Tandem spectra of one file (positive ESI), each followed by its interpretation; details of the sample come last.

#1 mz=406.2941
81.0186 ... 100 (CH5O4+) | 81.0700 ... 45 (C6H9+) | 94.0263 ... 73 (C3H5NNaO+) | 95.0855 ... 51 (C7H11+) | 108.0418 ... 19 (C4H7NNaO+) |
109.1012 ... 33 (C8H13+) | 136.0731 ... 20 (C6H11NNaO+) | 150.0891 ... 33 (C7H13NNaO+) | 164.1049 ... 41 (C8H15NNaO+) | 207.1589 ... 31 (C10H23O4+) |
248.1623 ... 21 (C13H23NNaO2+) | 278.1724 ... 39 (C14H25NNaO3+) | 287.1638 ... 50 | 309.1461 ... 19 | 333.2797 ... 21 (C22H37O2+ (H4NNaO2 lost)) |
335.2942 ... 24 (C22H39O2+ (H2NNaO2 lost)) | 365.2087 ... 63 | 406.2928 ... 80 (C22H41NNaO4+ precursor)
C22H41NNaO4+; most likely C22H41NO4 as [M+Na]+. No structure assigned. This scan alone may not settle the call. It comes off at 729 s.

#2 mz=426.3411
85.1013 ... 19 (C6H13+) | 89.0597 ... 100 (C4H9O2+) | 133.0858 ... 46 (C6H13O3+) | 177.1124 ... 13 (C8H17O4+) | 186.0949 ... 31 |
187.0784 ... 7 | 215.2006 ... 9 (C13H27O2+) | 216.1056 ... 8 | 283.1737 ... 10 (C12H27O7+) | 390.2966 ... 10 |
409.3156 ... 25 (C21H45O7+ (NH3 lost)) | 426.3410 ... 27 (C21H48NO7+ precursor)
[M+NH4]+ of C21H44O7; best candidate, uncertain: CCCCCCCCCOCCOCCOCCOCCOCCOCCO. Likely class: Organooxygen compounds. It comes off at 662 s.
Possible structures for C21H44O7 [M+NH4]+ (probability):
  CCCCCCCCCOCCOCCOCCOCCOCCOCCO, p=0.63
  other, p=0.37

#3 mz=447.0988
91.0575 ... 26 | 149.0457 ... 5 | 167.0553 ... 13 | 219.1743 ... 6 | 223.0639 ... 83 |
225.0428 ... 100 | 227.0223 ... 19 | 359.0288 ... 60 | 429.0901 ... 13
Reads as siloxane background ion. It comes off at 688 s.

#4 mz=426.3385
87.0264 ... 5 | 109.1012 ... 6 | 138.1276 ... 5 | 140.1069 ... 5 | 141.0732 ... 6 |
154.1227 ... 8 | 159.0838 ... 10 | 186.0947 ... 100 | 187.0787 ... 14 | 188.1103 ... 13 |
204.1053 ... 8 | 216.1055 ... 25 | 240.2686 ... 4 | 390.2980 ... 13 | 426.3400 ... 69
Tentative formulas, best first: C25H48NO2S+, score 0.82. The first would be C25H47NO2S as [M+H]+. If C25H48NO2S+: assigned ions: 240.2686 C16H34N+, 216.1055 C10H18NO2S+, 204.1053 C9H18NO2S+, 188.1103 C9H18NOS+, 187.0787 C9H15O2S+, 186.0947 C9H16NOS+, 159.0838 C8H15OS+, 154.1227 C9H16NO+, 141.0732 C8H13S+, 140.1069 C8H14NO+, 138.1276 C9H16N+, 109.1012 C8H13+, 87.0264 C4H7S+. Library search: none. It comes off at 725 s.

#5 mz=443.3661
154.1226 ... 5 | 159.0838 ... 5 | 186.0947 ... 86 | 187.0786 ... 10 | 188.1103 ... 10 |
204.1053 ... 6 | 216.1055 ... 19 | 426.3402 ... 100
Mass differences fit NH3 to 426.3402. Tentative formulas, best first: C25H51N2O2S+, score 0.62. The first would be C25H50N2O2S as [M+H]+. If C25H51N2O2S+: fragments: 426.3402 C25H48NO2S+, 216.1055 C10H18NO2S+, 204.1053 C9H18NO2S+, 188.1103 C9H18NOS+, 187.0786 C9H15O2S+, 186.0947 C9H16NOS+, 159.0838 C8H15OS+, 154.1226 C9H16NO+. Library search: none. It comes off at 717 s.

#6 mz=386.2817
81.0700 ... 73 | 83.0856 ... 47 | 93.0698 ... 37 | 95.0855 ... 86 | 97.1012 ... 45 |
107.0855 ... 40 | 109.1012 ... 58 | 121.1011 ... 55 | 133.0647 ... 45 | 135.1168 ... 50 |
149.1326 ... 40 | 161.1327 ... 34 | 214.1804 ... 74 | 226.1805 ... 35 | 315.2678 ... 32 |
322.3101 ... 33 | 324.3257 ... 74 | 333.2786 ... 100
Small ions: 161.1327 C12H17+, 149.1326 C11H17+, 135.1168 C10H15+, 121.1011 C9H13+, 109.1012 C8H13+, 107.0855 C8H11+, 97.1012 C7H13+, 95.0855 C7H11+, 93.0698 C7H9+, 83.0856 C6H11+, 81.0700 C6H9+. No confident formula. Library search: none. It comes off at 685 s.

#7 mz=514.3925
85.0358 ... 4 | 85.1013 ... 19 (C6H13+) | 87.0441 ... 7 (C4H7O2+) | 89.0597 ... 100 (C4H9O2+) | 117.0907 ... 5 (C6H13O2+) |
133.0856 ... 56 (C6H13O3+) | 177.1120 ... 18 (C8H17O4+) | 215.1998 ... 5 (C13H27O2+) | 259.2276 ... 7 (C15H31O3+) | 497.3690 ... 6 (C25H53O9+ (NH3 lost))
[M+NH4]+ of C25H52O9; best candidate, uncertain: CCCCCCCCCOCCOCCOCCOCCOCCOCCOCCOCCO. It comes off at 658 s.
Possible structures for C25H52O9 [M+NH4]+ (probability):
  CCCCCCCCCOCCOCCOCCOCCOCCOCCOCCOCCO, p=0.64
  other, p=0.36

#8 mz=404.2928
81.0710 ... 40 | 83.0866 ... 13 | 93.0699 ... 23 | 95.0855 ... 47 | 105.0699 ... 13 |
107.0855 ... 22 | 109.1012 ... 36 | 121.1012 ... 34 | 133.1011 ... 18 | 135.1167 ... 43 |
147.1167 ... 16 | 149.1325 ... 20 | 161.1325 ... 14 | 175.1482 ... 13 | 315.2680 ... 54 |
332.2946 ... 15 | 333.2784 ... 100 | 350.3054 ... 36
Small ions: 161.1325 C12H17+, 149.1325 C11H17+, 147.1167 C11H15+, 135.1167 C10H15+, 133.1011 C10H13+, 121.1012 C9H13+, 109.1012 C8H13+, 107.0855 C8H11+, 105.0699 C8H9+, 95.0855 C7H11+, 93.0699 C7H9+. Tentative formulas, best first: C21H43NO4P+, score 0.34. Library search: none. It comes off at 678 s.

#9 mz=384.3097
81.0700 ... 53 (C6H9+) | 83.0856 ... 28 (C6H11+) | 93.0700 ... 32 (C7H9+) | 95.0855 ... 71 (C7H11+) | 107.0855 ... 33 (C8H11+) |
109.1012 ... 44 (C8H13+) | 121.1011 ... 38 (C9H13+) | 135.1170 ... 25 (C10H15+) | 149.1324 ... 23 (C11H17+) | 156.0113 ... 51 |
157.0147 ... 21 | 207.1743 ... 21 (C14H23O+) | 221.1729 ... 21 | 269.1405 ... 21 | 331.2617 ... 23 (C22H35O2+ (2 H2O + NH3 lost)) |
333.2787 ... 100 | 349.2714 ... 26 | 350.3071 ... 24
C22H42NO4+; most likely C22H38O4 as [M+NH4]+. No structure assigned. It comes off at 702 s.

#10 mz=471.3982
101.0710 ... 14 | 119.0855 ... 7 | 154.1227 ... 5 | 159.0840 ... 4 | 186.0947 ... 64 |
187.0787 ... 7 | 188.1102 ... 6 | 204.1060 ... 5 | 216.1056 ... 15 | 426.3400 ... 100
Mass differences fit C2H7N to 426.3400. Small ions: 119.0855 C9H11+, 101.0710 C4H9N2O+. Tentative formulas, best first: C27H55N2O2S+, score 0.29. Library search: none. It comes off at 723 s.

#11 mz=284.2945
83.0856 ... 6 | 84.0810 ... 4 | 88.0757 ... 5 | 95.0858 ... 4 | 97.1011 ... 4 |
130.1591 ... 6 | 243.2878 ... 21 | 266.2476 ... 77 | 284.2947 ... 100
Composition C18H38NO+; not identified further. It comes off at 716 s.

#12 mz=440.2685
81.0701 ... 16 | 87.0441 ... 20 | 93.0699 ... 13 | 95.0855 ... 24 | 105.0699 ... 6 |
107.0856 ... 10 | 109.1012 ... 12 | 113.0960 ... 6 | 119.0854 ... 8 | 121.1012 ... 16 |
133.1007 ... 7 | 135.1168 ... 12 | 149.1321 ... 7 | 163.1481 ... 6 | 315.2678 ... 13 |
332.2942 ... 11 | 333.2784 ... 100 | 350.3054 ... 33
Small ions: 163.1481 C12H19+, 149.1321 C11H17+, 135.1168 C10H15+, 133.1007 C10H13+, 121.1012 C9H13+, 119.0854 C9H11+, 109.1012 C8H13+, 107.0856 C8H11+, 105.0699 C8H9+, 95.0855 C7H11+, 93.0699 C7H9+, 87.0441 C4H7O2+, 81.0701 C6H9+. No confident formula. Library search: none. It comes off at 703 s.

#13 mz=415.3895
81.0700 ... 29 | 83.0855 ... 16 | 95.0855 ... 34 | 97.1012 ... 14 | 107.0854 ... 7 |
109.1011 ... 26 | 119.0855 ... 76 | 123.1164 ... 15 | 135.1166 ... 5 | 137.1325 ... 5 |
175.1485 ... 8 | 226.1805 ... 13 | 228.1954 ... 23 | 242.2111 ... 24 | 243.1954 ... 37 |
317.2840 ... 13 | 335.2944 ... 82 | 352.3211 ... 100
Small ions: 123.1164 C9H15+, 119.0855 C9H11+, 109.1011 C8H13+, 107.0854 C8H11+, 97.1012 C7H13+, 95.0855 C7H11+, 83.0855 C6H11+, 81.0700 C6H9+. Tentative formulas, best first: C24H51N2O3+, score 0.40. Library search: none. It comes off at 724 s.

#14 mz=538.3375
97.0645 ... 8 (C6H9O+) | 201.1272 ... 21 (C14H17O+) | 259.0947 ... 8 | 278.2462 ... 20 | 282.2782 ... 20 (C18H36NO+) |
283.1693 ... 9 (C19H23O2+) | 283.2821 ... 10 | 315.1589 ... 24 | 369.2432 ... 16 | 385.2378 ... 18 |
397.2372 ... 8 | 415.2477 ... 8 | 439.2851 ... 7 (C28H39O4+ (CH9NO4 lost)) | 441.3007 ... 8 (C28H41O4+ (CH7NO4 lost)) | 467.2777 ... 11 (C29H39O5+ (H9NO3 lost)) |
485.2890 ... 100 (C29H41O6+ (2 H2O + NH3 lost)) | 503.3012 ... 47 (C29H43O7+ (H2O + NH3 lost)) | 538.3397 ... 9 (C29H48NO8+ precursor)
C29H48NO8+; most likely C29H44O8 as [M+NH4]+. No structure assigned. It comes off at 720 s.
Possible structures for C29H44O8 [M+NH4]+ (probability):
  Cyasterone, CC1OC(=O)C(C)C1CC(O)C(C)(O)C1CCC2(O)C3=CC(=O)C4CC(O)C(O)CC4(C)C3CCC12C, p=0.35
  other, p=0.65

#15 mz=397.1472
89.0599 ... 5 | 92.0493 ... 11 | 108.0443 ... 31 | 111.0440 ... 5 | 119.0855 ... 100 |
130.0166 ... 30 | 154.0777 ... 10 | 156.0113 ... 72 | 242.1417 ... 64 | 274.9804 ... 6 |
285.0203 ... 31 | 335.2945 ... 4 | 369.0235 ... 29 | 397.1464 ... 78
Small ions: 119.0855 C9H11+, 92.0493 C6H6N+, 89.0599 C4H9O2+. No confident formula. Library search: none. It comes off at 688 s.

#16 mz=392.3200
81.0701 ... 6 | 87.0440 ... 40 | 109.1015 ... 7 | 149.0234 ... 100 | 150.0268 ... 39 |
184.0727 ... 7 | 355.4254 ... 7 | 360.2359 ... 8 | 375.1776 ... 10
Small ions: 109.1015 C8H13+, 87.0440 C4H7O2+, 81.0701 C6H9+. No confident formula. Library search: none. It comes off at 671 s.

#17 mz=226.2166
81.0701 ... 10 (C6H9+) | 83.0856 ... 17 (C6H11+) | 95.0855 ... 13 (C7H11+) | 97.0648 ... 9 (C6H9O+) | 97.1012 ... 17 (C7H13+) |
100.0756 ... 8 (C5H10NO+) | 109.1012 ... 10 (C8H13+) | 111.0804 ... 7 (C7H11O+) | 111.1167 ... 10 (C8H15+) | 114.0914 ... 8 (C6H12NO+) |
117.9797 ... 7 | 121.1012 ... 11 (C9H13+) | 135.1167 ... 14 | 149.1324 ... 7 (C11H17+ (C3H11NO lost)) | 161.9695 ... 8 |
191.1793 ... 25 (C14H23+ (H2O + NH3 lost)) | 209.1899 ... 16 (C14H25O+ (NH3 lost)) | 226.2166 ... 100 (C14H28NO+ precursor)
C14H28NO+; most likely C14H27NO as [M+H]+. No structure assigned. It comes off at 721 s.

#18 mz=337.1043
80.9478 ... 1 | 81.0699 ... 2 (C6H9+) | 93.0696 ... 2 (C7H9+) | 95.0852 ... 1 (C7H11+) | 97.1011 ... 1 (C7H13+) |
107.0857 ... 1 (C8H11+) | 109.1010 ... 1 (C8H13+) | 119.0853 ... 1 (C9H11+) | 121.1007 ... 1 (C9H13+) | 123.0799 ... 1 (C8H11O+) |
129.0694 ... 1 (C10H9+) | 147.0804 ... 11 (C10H11O+) | 195.0995 ... 2 | 233.1536 ... 6 | 301.2154 ... 1 |
319.2264 ... 2 | 337.1042 ... 100 (C18H18NaO5+ precursor)
Likely Diethylene glycol dibenzoate, O=C(OCCOCCOC(=O)c1ccccc1)c1ccccc1 (C18H18O5, [M+Na]+). Another ion of the same compound would help confirm this. It comes off at 667 s.

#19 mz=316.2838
81.0700 ... 6 (C6H9+) | 88.0758 ... 56 (C4H10NO+) | 92.0707 ... 10 (C3H10NO2+) | 105.0333 ... 6 | 106.0863 ... 100 (C4H12NO2+) |
145.0647 ... 15 | 149.0599 ... 24 | 150.0630 ... 22 | 243.1389 ... 5 | 255.2318 ... 26 (C16H31O2+ (C2H7NO lost)) |
298.2740 ... 14 (C18H36NO2+ (H2O lost)) | 316.2857 ... 17 (C18H38NO3+ precursor)
[M+H]+ of C18H37NO3; probably N,N-bis(2-hydroxyethyl)tetradecanamide, CCCCCCCCCCCCCC(=O)N(CCO)CCO or a near isomer. Likely class: Fatty Acyls. It comes off at 715 s.
Possible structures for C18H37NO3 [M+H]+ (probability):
  N,N-bis(2-hydroxyethyl)tetradecanamide, CCCCCCCCCCCCCC(=O)N(CCO)CCO, p=0.70
  other, p=0.30

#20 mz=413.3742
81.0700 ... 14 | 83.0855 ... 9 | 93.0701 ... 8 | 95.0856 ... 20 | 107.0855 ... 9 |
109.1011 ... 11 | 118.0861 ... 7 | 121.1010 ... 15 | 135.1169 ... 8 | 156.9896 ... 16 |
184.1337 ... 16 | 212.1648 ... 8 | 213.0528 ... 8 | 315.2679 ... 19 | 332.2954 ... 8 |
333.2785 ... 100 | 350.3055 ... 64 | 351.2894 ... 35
Small ions: 135.1169 C10H15+, 121.1010 C9H13+, 118.0861 C5H12NO2+, 109.1011 C8H13+, 107.0855 C8H11+, 95.0856 C7H11+, 93.0701 C7H9+, 83.0855 C6H11+, 81.0700 C6H9+. Tentative formulas, best first: C24H49N2O3+, score 0.11. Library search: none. It comes off at 694 s.

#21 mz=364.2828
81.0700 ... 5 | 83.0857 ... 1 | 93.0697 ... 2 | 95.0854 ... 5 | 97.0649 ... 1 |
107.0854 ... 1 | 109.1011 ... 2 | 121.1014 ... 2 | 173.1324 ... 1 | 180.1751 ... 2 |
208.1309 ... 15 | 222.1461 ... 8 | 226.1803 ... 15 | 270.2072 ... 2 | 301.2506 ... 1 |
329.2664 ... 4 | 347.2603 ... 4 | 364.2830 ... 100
Small ions: 173.1324 C13H17+, 121.1014 C9H13+, 109.1011 C8H13+, 107.0854 C8H11+, 97.0649 C6H9O+, 95.0854 C7H11+, 93.0697 C7H9+, 83.0857 C6H11+, 81.0700 C6H9+. No confident formula. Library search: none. It comes off at 683 s.

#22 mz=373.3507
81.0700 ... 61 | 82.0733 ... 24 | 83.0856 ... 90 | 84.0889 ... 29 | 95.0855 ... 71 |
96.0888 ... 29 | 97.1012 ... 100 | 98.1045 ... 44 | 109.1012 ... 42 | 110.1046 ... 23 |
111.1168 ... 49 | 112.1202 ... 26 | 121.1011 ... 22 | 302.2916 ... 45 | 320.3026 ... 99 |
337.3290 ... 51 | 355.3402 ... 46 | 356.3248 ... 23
Best ion formula, uncertain: C22H46NO3+. What was isolated is the M+1 isotope of that ion. It comes off at 726 s.

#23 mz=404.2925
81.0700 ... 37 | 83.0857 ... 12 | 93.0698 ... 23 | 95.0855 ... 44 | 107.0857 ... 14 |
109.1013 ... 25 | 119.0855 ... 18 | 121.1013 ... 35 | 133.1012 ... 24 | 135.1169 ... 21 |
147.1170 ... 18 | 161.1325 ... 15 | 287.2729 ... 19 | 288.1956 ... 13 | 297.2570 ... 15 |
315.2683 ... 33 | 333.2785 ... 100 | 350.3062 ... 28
Small ions: 161.1325 C12H17+, 147.1170 C11H15+, 135.1169 C10H15+, 133.1012 C10H13+, 121.1013 C9H13+, 119.0855 C9H11+, 109.1013 C8H13+, 107.0857 C8H11+, 95.0855 C7H11+, 93.0698 C7H9+, 83.0857 C6H11+, 81.0700 C6H9+. Tentative formulas, best first: C21H43NO4P+, score 0.17. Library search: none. It comes off at 723 s.

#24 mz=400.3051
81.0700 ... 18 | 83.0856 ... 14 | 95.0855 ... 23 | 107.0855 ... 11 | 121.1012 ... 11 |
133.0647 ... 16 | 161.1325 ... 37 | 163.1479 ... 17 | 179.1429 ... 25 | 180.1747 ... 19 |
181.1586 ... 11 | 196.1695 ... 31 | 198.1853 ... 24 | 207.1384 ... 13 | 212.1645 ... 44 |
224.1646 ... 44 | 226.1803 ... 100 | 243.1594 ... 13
Tentative formulas, best first: C22H42NO5+, score 0.87. If C22H42NO5+: fragments: 243.1594 C13H23O4+, 226.1803 C13H24NO2+, 224.1646 C13H22NO2+, 212.1645 C12H22NO2+, 207.1384 C13H19O2+, 198.1853 C12H24NO+, 196.1695 C12H22NO+, 181.1586 C12H21O+, 180.1747 C12H22N+, 179.1429 C12H19O+, 163.1479 C12H19+, 161.1325 C12H17+, 133.0647 C9H9O+, 121.1012 C9H13+, 107.0855 C8H11+, 95.0855 C7H11+, 83.0856 C6H11+, 81.0700 C6H9+. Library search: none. It comes off at 709 s.

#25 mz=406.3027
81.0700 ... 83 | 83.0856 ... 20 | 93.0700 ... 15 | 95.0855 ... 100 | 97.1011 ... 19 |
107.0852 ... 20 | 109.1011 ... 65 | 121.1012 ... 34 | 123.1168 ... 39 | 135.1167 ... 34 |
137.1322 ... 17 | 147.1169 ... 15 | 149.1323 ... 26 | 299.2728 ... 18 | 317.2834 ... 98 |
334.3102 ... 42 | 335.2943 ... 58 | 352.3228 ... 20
Small ions: 149.1323 C11H17+, 147.1169 C11H15+, 137.1322 C10H17+, 135.1167 C10H15+, 123.1168 C9H15+, 121.1012 C9H13+, 109.1011 C8H13+, 107.0852 C8H11+, 97.1011 C7H13+, 95.0855 C7H11+, 93.0700 C7H9+, 83.0856 C6H11+, 81.0700 C6H9+. No confident formula. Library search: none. It comes off at 673 s.
